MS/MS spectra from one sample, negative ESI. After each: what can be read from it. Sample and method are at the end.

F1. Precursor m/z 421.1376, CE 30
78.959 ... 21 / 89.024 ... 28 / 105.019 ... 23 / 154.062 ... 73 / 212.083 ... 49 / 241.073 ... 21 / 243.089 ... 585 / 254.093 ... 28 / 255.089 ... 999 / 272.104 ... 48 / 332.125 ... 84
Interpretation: Ion formula probably C18H21N4O8-. Class: Pteridines and derivatives. Elutes at 45 s.
Assigned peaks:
  m/z 154.062 C6H8N3O2-
  m/z 212.083 C12H10N3O-
  m/z 272.104 C14H14N3O3- loss of C4H7NO5
  m/z 332.125 C16H18N3O5- loss of C2H3NO3

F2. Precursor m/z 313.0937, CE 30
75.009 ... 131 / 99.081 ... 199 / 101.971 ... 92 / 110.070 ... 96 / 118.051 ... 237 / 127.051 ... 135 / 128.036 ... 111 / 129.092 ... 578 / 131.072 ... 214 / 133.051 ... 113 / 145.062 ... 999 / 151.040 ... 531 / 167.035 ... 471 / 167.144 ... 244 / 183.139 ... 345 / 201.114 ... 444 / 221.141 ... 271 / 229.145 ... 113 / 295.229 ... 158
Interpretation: The ion is C14H17O8-. This ion alone may not settle the call. The spectrum may be mixed. Elutes at 47 s.

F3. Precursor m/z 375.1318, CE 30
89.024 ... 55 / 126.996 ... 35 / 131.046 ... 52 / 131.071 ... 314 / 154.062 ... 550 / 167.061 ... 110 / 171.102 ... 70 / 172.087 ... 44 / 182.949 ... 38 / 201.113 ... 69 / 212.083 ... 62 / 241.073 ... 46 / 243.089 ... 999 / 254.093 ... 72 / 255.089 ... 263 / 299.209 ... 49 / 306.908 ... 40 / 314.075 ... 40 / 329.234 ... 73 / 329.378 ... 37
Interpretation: [M-H]- of C17H20N4O6; best candidate, uncertain: Riboflavin, Cc1cc2nc3c(=O)[nH]c(=O)nc-3n(CC(O)C(O)C(O)CO)c2cc1C. Class: Pteridines and derivatives. Elutes at 47 s.
Assigned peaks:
  m/z 89.024 C3H5O3-
  m/z 131.046 C4H7N2O3-
  m/z 131.071 C6H11O3-
  m/z 154.062 C6H8N3O2-
  m/z 167.061 C11H7N2-
  m/z 171.102 C9H15O3-
  m/z 172.087 C10H10N3-
  m/z 212.083 C12H10N3O- loss of C5H9NO5
  m/z 243.089 C12H11N4O2- loss of C5H8O4
  m/z 254.093 C14H12N3O2- loss of C3H7NO4
Structure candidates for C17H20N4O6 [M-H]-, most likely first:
  Riboflavin, Cc1cc2nc3c(=O)[nH]c(=O)nc-3n(CC(O)C(O)C(O)CO)c2cc1C: 66%
  Cc1ccc2c(nc3c(=O)[nH]c(=O)nc-3n2CC(O)C(O)C(O)CO)c1C: 8%
  CC1=CC2=Nc3c([nH]c(=O)[nH]c3=O)N(C3OC(CO)C(O)C3O)C2C=C1C: 5%
  Cc1cc(CC(O)C(O)C(O)CO)c2nc3[nH]c(=O)[nH]c(=O)c3nc2c1C: 5%
  Cc1ccc2nc3c(=O)[nH]c(=O)nc-3n(CC(O)C(O)C(O)CO)c2c1C: 4%
  something else: 12%

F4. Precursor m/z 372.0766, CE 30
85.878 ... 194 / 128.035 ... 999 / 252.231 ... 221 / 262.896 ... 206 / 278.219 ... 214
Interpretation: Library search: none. Formula candidates: C15H18NO8S- (score 0.20, explains 35%). Elutes at 47 s.

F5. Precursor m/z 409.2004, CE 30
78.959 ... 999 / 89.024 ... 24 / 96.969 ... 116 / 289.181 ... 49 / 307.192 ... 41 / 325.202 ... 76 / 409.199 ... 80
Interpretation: C18H34O8P-; most likely C18H35O8P as [M-H]-. No structure assigned. Elutes at 48 s.
Assigned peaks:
  m/z 78.959 O3P-
  m/z 96.969 H2O4P-
  m/z 307.192 C18H27O4- loss of H7O4P
  m/z 325.202 C18H29O5- loss of H5O3P
  m/z 409.199 C18H34O8P- (precursor)

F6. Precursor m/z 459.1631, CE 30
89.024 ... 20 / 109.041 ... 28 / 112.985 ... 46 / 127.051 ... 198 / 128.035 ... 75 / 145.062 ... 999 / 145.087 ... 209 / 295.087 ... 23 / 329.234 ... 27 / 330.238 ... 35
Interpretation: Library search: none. Formula candidates: C19H27N2O11- (score 0.40, explains 70%); C20H31N2O6S2- (score 0.13, explains 76%). Elutes at 49 s.

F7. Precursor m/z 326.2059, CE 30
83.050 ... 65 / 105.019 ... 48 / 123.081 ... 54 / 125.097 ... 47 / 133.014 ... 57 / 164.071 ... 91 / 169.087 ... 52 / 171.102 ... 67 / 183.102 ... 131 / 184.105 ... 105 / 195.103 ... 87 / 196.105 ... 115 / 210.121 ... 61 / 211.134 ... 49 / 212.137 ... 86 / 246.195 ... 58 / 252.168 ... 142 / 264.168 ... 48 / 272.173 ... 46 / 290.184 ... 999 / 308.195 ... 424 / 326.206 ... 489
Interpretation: The ion is C18H29O5-. The selected precursor is its M+1 isotope peak. Elutes at 49 s.

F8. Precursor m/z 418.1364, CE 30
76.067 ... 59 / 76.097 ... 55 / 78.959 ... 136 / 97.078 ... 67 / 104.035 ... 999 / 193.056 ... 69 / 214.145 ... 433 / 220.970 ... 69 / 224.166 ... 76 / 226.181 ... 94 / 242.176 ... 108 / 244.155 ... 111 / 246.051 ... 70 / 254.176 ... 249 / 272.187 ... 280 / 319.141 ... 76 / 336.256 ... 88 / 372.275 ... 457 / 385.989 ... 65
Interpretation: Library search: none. Formula: undetermined. The spectrum may be mixed. Elutes at 51 s.

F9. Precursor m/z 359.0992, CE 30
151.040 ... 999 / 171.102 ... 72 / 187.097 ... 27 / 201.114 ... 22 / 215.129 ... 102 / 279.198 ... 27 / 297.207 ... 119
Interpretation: Tentatively COC(=O)c1ccc(OC2OC(CO)C(O)C(O)C2O)cc1 or a related isomer (C14H18O8, [M+HCOO]-). Class: Organooxygen compounds. Elutes at 52 s.
Assigned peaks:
  m/z 151.040 C8H7O3-
  m/z 171.102 C9H15O3- loss of C6H4O7
Structure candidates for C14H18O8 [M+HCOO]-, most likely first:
  COC(=O)c1ccc(OC2OC(CO)C(O)C(O)C2O)cc1: 65%
  something else: 35%

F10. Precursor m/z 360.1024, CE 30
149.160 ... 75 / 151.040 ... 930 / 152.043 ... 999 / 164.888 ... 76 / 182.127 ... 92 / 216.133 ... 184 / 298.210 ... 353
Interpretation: The ion is C15H19O10-. The selected precursor is its M+1 isotope peak. Elutes at 52 s.

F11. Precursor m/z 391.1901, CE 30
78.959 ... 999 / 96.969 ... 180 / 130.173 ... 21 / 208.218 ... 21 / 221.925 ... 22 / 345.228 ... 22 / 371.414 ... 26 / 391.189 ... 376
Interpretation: Ion formula probably C18H32O7P-. Elutes at 52 s.
Assigned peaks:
  m/z 78.959 O3P-
  m/z 96.969 H2O4P-
  m/z 391.189 C18H32O7P- (precursor)

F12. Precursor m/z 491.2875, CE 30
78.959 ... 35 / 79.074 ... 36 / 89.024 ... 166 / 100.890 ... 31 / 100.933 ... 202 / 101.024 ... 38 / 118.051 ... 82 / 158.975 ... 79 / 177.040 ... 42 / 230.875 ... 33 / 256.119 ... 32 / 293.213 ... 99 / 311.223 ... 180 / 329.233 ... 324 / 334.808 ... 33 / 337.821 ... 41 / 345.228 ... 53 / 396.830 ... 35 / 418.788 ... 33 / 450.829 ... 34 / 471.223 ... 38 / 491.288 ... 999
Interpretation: Ion formula probably C24H43O10-. Elutes at 52 s.
Assigned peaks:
  m/z 89.024 C3H5O3-
  m/z 101.024 C4H5O3-
  m/z 177.040 C6H9O6-
  m/z 293.213 C18H29O3- loss of C6H14O7
  m/z 311.223 C18H31O4- loss of C6H12O6
  m/z 329.233 C18H33O5- loss of C6H10O5
  m/z 345.228 C18H33O6- loss of C6H10O4
  m/z 491.288 C24H43O10- (precursor)

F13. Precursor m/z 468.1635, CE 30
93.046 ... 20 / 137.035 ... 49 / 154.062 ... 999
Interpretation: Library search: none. Formula candidates: C20H26N3O10- (score 0.46, explains 75%); C21H30N3O5S2- (score 0.34, explains 87%). Elutes at 53 s.

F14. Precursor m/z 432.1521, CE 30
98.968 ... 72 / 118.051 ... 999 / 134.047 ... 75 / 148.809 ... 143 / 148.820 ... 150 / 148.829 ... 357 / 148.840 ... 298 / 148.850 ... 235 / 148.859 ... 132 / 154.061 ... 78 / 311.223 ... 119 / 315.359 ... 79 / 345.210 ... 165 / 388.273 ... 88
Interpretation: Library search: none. Formula: undetermined. The spectrum may be mixed. Elutes at 53 s.

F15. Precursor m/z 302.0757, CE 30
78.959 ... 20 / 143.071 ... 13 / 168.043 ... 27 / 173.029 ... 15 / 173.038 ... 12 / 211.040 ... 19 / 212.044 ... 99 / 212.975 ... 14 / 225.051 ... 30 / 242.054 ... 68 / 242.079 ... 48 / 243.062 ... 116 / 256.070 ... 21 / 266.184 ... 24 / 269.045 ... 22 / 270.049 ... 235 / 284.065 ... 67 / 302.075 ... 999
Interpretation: Ion formula probably C16H13O6-. The selected precursor is its M+1 isotope peak. Elutes at 54 s.

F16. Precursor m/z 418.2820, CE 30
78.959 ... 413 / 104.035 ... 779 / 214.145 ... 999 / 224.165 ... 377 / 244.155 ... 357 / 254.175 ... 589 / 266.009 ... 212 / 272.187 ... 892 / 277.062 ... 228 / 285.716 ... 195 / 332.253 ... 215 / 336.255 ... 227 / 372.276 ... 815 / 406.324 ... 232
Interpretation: Ion formula probably C21H40NO7-. Elutes at 54 s.
Assigned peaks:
  m/z 104.035 C3H6NO3-
  m/z 214.145 C11H20NO3-
  m/z 224.165 C13H22NO2- loss of C8H18O5
  m/z 244.155 C12H22NO4- loss of C9H18O3
  m/z 254.175 C14H24NO3- loss of C7H16O4
  m/z 272.187 C14H26NO4- loss of C7H14O3
  m/z 336.255 C20H34NO3- loss of CH6O4
  m/z 372.276 C20H38NO5- loss of CH2O2

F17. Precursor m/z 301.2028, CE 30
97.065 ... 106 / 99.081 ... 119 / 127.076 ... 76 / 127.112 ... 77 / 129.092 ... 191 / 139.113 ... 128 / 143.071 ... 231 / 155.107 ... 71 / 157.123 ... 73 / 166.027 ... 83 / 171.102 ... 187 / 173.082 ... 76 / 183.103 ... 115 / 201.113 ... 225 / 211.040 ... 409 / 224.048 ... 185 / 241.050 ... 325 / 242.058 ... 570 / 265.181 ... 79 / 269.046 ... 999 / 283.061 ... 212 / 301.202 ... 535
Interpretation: Ion formula probably C16H29O5-. This scan alone may not settle the call. The spectrum may be mixed. Elutes at 55 s.

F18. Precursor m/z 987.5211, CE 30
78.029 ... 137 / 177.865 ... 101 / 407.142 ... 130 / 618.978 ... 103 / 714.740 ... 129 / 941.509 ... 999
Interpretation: Ion formula probably C49H79O20-. Elutes at 56 s.
Assigned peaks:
  m/z 941.509 C48H77O18- loss of CH2O2

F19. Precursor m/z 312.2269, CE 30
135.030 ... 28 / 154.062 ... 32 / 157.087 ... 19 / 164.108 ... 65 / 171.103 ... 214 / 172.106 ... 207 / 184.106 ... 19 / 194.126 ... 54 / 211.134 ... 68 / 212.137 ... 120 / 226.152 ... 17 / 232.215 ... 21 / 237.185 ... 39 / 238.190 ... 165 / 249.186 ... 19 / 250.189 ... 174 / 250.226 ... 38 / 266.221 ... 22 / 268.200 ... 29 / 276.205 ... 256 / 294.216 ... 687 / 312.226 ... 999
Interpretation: The ion is C18H31O4-. The selected precursor is its M+1 isotope peak. Elutes at 58 s.

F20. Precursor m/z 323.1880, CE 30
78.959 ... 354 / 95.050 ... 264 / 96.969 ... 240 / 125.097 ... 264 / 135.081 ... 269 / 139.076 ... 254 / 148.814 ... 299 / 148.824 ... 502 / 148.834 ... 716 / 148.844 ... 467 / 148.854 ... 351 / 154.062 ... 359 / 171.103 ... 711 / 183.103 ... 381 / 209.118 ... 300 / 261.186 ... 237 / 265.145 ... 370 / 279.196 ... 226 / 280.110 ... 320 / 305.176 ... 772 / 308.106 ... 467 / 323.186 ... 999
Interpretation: Ion formula probably C18H27O5-. Elutes at 58 s.
Assigned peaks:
  m/z 95.050 C6H7O-
  m/z 125.097 C8H13O- loss of C10H14O4
  m/z 135.081 C9H11O- loss of C9H16O4
  m/z 139.076 C8H11O2- loss of C10H16O3
  m/z 171.103 C9H15O3- loss of C9H12O2
  m/z 183.103 C10H15O3- loss of C8H12O2
  m/z 209.118 C12H17O3- loss of C6H10O2
  m/z 261.186 C17H25O2- loss of CH2O3
  m/z 265.145 C15H21O4- loss of C3H6O
  m/z 279.196 C17H27O3- loss of CO2
  m/z 305.176 C18H25O4- loss of H2O
  m/z 323.186 C18H27O5- (precursor)

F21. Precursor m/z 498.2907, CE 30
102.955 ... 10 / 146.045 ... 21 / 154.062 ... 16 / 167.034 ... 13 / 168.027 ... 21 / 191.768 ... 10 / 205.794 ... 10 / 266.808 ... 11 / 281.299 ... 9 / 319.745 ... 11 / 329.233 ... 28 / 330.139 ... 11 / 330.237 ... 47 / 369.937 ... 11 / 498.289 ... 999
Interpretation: Ion formula probably C26H44NO6S-. This scan alone may not settle the call. Elutes at 59 s.
Assigned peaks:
  m/z 146.045 C5H8NO4-
  m/z 167.034 C8H7O4-
  m/z 330.139 C15H24NO5S- loss of C11H20O
  m/z 498.289 C26H44NO6S- (precursor)
Structure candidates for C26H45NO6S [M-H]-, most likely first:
  Taurodeoxycholic acid, CC(CCC(=O)NCCS(=O)(=O)O)C1CCC2C3CCC4CC(O)CCC4(C)C3CC(O)C12C: 24%
  CC(CCC(=O)NCCS(=O)(=O)O)C1CCC2C1C(C)CC1C2C(O)CC2CC(O)CCC21C: 3%
  CC(CCC(=O)NCCOS(=O)(=O)O)C1CCC2C3CCC4CC(O)CCC4(C)C3CCC12C: 3%
  something else: 70%

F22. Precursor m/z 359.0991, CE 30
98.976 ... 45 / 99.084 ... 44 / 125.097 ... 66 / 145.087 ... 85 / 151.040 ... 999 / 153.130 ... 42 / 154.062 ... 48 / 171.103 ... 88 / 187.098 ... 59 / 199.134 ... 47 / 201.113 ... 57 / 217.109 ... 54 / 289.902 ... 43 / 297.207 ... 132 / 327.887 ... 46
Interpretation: Tentatively COC(=O)c1ccc(OC2OC(CO)C(O)C(O)C2O)cc1 or a related isomer (C14H18O8, [M+HCOO]-). Elutes at 60 s.
Assigned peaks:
  m/z 125.097 C8H13O-
  m/z 145.087 C7H13O3-
  m/z 151.040 C8H7O3-
  m/z 171.103 C9H15O3- loss of C6H4O7
  m/z 187.098 C9H15O4- loss of C6H4O6
Structure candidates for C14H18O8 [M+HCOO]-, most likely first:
  COC(=O)c1ccc(OC2OC(CO)C(O)C(O)C2O)cc1: 62%
  something else: 38%

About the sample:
Species: Helicoverpa armigera
Instrument: Thermo Fusion Tribrid Orbitrap
Preparation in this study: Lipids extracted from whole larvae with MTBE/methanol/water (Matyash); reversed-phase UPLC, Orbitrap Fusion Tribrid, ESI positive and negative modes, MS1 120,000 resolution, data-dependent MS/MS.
Sample metadata: material: whole larvae; medium: artificial diet; method: negative mode; time: late response (48 h); treatment: artificial diet (control)
Data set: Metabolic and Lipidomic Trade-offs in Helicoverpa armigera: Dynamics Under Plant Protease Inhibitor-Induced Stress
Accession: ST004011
